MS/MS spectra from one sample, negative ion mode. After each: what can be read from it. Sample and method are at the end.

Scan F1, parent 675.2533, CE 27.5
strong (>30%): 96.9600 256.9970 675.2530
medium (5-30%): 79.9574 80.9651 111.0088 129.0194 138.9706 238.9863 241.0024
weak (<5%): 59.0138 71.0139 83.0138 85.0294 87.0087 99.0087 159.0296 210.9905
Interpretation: Small ions: 129.0194 C5H5O4-, 111.0088 C5H3O3-, 87.0087 C3H3O3-, 71.0139 C3H3O2-. No confident formula. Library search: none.

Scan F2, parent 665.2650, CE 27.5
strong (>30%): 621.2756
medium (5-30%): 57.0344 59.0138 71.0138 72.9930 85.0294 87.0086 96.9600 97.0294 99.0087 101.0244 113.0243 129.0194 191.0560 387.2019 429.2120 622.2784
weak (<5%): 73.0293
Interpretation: Likely formula C29H46O17 ([M-H]-, ion C29H45O17-).

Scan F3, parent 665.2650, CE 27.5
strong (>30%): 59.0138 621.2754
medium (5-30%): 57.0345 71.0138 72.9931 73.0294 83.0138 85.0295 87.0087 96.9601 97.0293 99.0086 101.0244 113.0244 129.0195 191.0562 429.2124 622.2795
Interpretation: Likely formula C29H46O17 ([M-H]-, ion C29H45O17-).

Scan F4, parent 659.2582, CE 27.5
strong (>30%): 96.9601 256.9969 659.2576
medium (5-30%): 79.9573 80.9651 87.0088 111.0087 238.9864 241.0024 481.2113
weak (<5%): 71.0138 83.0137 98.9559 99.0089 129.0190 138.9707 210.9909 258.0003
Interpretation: Small ions: 111.0087 C5H3O3-, 87.0088 C3H3O3-, 71.0138 C3H3O2-. No confident formula. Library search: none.

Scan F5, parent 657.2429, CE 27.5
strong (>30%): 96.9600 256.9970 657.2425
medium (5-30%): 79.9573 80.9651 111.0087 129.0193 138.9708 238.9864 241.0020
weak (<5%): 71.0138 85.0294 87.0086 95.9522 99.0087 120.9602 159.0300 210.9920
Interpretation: Small ions: 111.0087 C5H3O3-, 87.0086 C3H3O3-, 71.0138 C3H3O2-. No confident formula. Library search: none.

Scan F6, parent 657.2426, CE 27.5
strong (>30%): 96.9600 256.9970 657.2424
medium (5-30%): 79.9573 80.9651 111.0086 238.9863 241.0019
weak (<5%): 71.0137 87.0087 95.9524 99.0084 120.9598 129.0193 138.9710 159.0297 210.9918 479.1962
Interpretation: Small ions: 111.0086 C5H3O3-, 87.0087 C3H3O3-. No confident formula. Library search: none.

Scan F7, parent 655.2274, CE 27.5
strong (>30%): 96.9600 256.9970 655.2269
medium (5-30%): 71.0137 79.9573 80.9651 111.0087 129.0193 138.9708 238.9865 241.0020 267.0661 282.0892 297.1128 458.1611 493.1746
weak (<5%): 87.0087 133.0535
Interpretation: Small ions: 111.0087 C5H3O3-, 87.0087 C3H3O3-, 71.0137 C3H3O2-. No confident formula. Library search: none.

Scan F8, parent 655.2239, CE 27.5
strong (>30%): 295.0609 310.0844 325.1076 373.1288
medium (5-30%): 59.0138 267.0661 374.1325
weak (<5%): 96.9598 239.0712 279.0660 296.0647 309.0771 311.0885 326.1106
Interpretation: Ion formula probably C30H39O16-.

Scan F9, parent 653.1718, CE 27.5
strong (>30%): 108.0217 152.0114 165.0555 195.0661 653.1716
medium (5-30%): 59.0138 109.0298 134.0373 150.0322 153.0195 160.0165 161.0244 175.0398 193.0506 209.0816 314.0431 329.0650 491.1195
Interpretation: Likely formula C29H34O17 ([M-H]-, ion C29H33O17-). Confidence 0.87.
Peak formulas, by exact mass: m/z 59.0138 C2H3O2-; m/z 108.0217 C6H4O2-•; m/z 109.0298 C6H5O2-; m/z 134.0373 C8H6O2-•; m/z 150.0322 C8H6O3-•; m/z 152.0114 C7H4O4-•; m/z 153.0195 C7H5O4-; m/z 161.0244 C9H5O3-; m/z 165.0555 C9H9O3-; m/z 175.0398 C10H7O3-; m/z 193.0506 C10H9O4-; m/z 195.0661 C10H11O4-; m/z 209.0816 C11H13O4-; m/z 314.0431 C16H10O7-•; m/z 491.1195 C23H23O12-; m/z 653.1716 C29H33O17- precursor

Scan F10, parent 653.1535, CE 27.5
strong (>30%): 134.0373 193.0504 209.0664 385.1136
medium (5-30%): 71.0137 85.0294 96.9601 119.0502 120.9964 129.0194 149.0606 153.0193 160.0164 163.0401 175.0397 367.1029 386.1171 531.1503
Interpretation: Small ions: 129.0194 C5H5O4-, 85.0294 C4H5O2-, 71.0137 C3H3O2-. No confident formula. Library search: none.

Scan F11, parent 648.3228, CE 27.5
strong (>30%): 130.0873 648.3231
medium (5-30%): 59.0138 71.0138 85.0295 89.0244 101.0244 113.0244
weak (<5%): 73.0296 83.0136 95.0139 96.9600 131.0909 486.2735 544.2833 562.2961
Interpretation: Small ions: 130.0873 C6H12NO2-, 113.0244 C5H5O3-, 101.0244 C4H5O3-, 89.0244 C3H5O3-, 85.0295 C4H5O2-, 71.0138 C3H3O2-, 59.0138 C2H3O2-. No confident formula. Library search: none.

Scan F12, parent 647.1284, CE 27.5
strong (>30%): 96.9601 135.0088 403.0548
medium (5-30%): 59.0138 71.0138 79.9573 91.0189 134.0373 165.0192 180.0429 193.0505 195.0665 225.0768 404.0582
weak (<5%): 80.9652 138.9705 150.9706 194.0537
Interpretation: Small ions: 165.0192 C8H5O4-, 71.0138 C3H3O2-, 59.0138 C2H3O2-. Ranked ion formulas (unconfirmed): C26H31O17S- (score 0.15, explains 94%). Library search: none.

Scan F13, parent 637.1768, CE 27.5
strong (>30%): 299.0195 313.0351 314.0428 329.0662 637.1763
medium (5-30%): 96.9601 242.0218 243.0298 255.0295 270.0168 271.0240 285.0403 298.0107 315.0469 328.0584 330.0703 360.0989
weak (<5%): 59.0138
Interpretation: Likely formula C29H34O16 ([M-H]-, ion C29H33O16-).

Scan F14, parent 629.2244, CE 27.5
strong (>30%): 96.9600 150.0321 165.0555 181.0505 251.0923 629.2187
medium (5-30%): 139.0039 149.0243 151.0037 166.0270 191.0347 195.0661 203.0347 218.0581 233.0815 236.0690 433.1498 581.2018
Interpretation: Small ions: 149.0243 C8H5O3-. No confident formula. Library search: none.

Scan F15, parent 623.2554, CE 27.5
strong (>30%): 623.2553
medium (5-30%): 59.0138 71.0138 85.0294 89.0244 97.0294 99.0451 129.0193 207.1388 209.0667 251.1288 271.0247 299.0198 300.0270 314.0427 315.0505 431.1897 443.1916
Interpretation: Likely formula C27H44O16 ([M-H]-, ion C27H43O16-). Confidence 0.73.
Peak formulas, by exact mass: m/z 59.0138 C2H3O2-; m/z 71.0138 C3H3O2-; m/z 85.0294 C4H5O2-; m/z 89.0244 C3H5O3-; m/z 97.0294 C5H5O2-; m/z 99.0451 C5H7O2-; m/z 129.0193 C5H5O4-; m/z 207.1388 C13H19O2-; m/z 209.0667 C7H13O7-; m/z 251.1288 C14H19O4-; m/z 623.2553 C27H43O16- precursor

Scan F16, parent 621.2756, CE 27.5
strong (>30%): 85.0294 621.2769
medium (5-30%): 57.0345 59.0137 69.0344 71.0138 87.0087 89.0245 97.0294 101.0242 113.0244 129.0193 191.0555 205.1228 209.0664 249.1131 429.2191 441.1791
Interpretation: Ion formula probably C28H45O15-. Confidence 0.70.
Peak formulas, by exact mass: m/z 57.0345 C3H5O-; m/z 59.0137 C2H3O2-; m/z 69.0344 C4H5O-; m/z 71.0138 C3H3O2-; m/z 85.0294 C4H5O2-; m/z 87.0087 C3H3O3-; m/z 89.0245 C3H5O3-; m/z 97.0294 C5H5O2-; m/z 101.0242 C4H5O3-; m/z 113.0244 C5H5O3-; m/z 129.0193 C5H5O4-; m/z 191.0555 C7H11O6-; m/z 209.0664 C7H13O7-; m/z 249.1131 C14H17O4-; m/z 621.2769 C28H45O15- precursor

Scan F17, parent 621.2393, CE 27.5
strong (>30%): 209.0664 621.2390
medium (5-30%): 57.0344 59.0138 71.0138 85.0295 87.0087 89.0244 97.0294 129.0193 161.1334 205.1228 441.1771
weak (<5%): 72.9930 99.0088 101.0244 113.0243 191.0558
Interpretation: Precursor loses C6H12O6 to 441.1771. Small ions: 161.1334 C12H17-, 113.0243 C5H5O3-, 101.0244 C4H5O3-, 99.0088 C4H3O3-, 97.0294 C5H5O2-, 89.0244 C3H5O3-, 87.0087 C3H3O3-, 85.0295 C4H5O2-, 72.9930 C2HO3-, 71.0138 C3H3O2-, 59.0138 C2H3O2-, 57.0344 C3H5O-. Possible markers: 89.0244 (lactate). No confident formula. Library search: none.

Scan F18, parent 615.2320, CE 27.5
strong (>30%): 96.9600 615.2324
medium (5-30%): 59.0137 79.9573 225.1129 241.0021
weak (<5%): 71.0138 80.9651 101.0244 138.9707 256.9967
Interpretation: Small ions: 59.0137 C2H3O2-. Ranked ion formulas (unconfirmed): C30H39N4O6S2- (score 0.11, explains 100%). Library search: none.

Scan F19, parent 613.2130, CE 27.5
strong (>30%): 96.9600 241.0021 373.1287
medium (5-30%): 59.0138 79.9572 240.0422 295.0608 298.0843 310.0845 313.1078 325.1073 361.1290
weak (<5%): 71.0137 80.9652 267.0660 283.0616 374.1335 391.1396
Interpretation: Small ions: 59.0138 C2H3O2-. Ranked ion formulas (unconfirmed): C33H33N4O6S- (score 0.14, explains 100%). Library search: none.

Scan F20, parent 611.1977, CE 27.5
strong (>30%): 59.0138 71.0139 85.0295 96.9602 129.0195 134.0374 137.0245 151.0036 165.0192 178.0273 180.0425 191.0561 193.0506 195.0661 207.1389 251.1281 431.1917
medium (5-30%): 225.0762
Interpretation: Small ions: 165.0192 C8H5O4-, 129.0195 C5H5O4-, 85.0295 C4H5O2-, 71.0139 C3H3O2-, 59.0138 C2H3O2-. No confident formula. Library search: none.

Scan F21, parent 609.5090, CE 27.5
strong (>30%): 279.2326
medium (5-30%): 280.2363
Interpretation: Ion formula probably C37H69O6-.
Peak formulas, by exact mass: m/z 279.2326 C18H31O2-

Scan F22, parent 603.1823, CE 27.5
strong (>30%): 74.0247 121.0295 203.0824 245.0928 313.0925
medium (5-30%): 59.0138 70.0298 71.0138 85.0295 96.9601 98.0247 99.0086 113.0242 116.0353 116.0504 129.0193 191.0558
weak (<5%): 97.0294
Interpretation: Small ions: 116.0504 C8H6N-, 116.0353 C4H6NO3-, 113.0242 C5H5O3-, 99.0086 C4H3O3-, 98.0247 C4H4NO2-, 85.0295 C4H5O2-, 74.0247 C2H4NO2-, 71.0138 C3H3O2-, 70.0298 C3H4NO-, 59.0138 C2H3O2-. Possible markers: 74.0247 (glycinate). No confident formula. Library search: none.

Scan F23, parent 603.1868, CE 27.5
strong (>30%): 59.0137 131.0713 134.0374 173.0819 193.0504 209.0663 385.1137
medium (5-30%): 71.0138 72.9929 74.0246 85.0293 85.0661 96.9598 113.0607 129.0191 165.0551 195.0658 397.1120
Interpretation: Small ions: 131.0713 C6H11O3-, 113.0607 C6H9O2-, 85.0661 C5H9O-, 85.0293 C4H5O2-, 74.0246 C2H4NO2-, 72.9929 C2HO3-, 71.0138 C3H3O2-, 59.0137 C2H3O2-. No confident formula. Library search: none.

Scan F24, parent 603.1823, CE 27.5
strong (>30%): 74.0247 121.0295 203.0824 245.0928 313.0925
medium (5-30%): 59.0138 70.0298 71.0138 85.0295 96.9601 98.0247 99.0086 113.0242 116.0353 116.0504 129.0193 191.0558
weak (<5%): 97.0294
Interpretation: Small ions: 116.0504 C8H6N-, 116.0353 C4H6NO3-, 113.0242 C5H5O3-, 99.0086 C4H3O3-, 98.0247 C4H4NO2-, 85.0295 C4H5O2-, 74.0247 C2H4NO2-, 71.0138 C3H3O2-, 70.0298 C3H4NO-, 59.0138 C2H3O2-. Possible markers: 74.0247 (glycinate). No confident formula. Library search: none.

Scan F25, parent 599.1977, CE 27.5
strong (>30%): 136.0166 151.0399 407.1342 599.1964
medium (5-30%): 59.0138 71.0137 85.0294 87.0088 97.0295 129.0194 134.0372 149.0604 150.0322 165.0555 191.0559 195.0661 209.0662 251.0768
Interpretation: Ion formula probably C27H35O15-. Confidence 0.88.
Peak formulas, by exact mass: m/z 59.0138 C2H3O2-; m/z 71.0137 C3H3O2-; m/z 85.0294 C4H5O2-; m/z 87.0088 C3H3O3-; m/z 97.0295 C5H5O2-; m/z 129.0194 C5H5O4-; m/z 134.0372 C8H6O2-•; m/z 136.0166 C7H4O3-•; m/z 149.0604 C9H9O2-; m/z 150.0322 C8H6O3-•; m/z 151.0399 C8H7O3-; m/z 165.0555 C9H9O3-; m/z 191.0559 C7H11O6-; m/z 195.0661 C10H11O4-; m/z 209.0662 C7H13O7-; m/z 251.0768 C9H15O8-; m/z 599.1964 C27H35O15- precursor

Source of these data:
Source given for the study: Bassia scoparia
Acquired on: Q Exactive
Study: Reference metabolome of Bassia scoparia, several tissues, redundant spectra removed
